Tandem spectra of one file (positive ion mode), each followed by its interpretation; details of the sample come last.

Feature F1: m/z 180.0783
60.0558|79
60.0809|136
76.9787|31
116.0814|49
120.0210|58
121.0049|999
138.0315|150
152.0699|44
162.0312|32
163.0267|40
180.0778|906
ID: Neutral losses: C3H6 to 138.0315, C3H9N to 121.0049. By mass alone: 60.0809 C3H10N+. Tentative formulas, best first: C6H15NO3P+ 0.29. Eluted at 165 s.

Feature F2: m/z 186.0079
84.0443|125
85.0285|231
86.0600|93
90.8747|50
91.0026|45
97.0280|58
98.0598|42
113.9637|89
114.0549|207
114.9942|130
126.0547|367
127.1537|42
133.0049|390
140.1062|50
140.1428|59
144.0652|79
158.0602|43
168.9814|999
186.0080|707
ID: Neutral losses: NH3 to 168.9814. Eluted at 165 s.

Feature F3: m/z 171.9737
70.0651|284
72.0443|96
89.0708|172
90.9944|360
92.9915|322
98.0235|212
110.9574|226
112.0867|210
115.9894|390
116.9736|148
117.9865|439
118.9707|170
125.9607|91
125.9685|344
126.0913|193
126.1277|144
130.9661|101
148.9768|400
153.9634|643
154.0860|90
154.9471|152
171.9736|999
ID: Neutral losses: NH3 to 154.9471, H2O to 153.9634, CH2O2 to 125.9685. Best ion formula, uncertain: C4H6Cl2NO2+. What was isolated is the M+2 isotope of that ion. Eluted at 166 s.

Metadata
Organism or sample type: Homo sapiens
Preparation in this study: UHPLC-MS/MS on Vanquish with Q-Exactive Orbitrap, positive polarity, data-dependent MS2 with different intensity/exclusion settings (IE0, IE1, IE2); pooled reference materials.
This injection: material: serum (reference material SRM 909c); method: LC-MS/MS positive, data-dependent MS2 setting IE2
Data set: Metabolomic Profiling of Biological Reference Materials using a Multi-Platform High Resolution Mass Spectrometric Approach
Tags: Metabolomics, Biofluid
MassIVE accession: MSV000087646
